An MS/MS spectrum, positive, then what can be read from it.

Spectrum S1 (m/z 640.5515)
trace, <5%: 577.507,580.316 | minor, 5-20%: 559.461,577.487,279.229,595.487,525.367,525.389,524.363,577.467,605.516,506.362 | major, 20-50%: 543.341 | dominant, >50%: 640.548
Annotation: Precursor loses H2O + NH3 to 605.516. Observed at 147 s.

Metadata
Species: Homo sapiens
Method: positive mode QTOF
Clinical group: healthy control
Material: fasted plasma
Project: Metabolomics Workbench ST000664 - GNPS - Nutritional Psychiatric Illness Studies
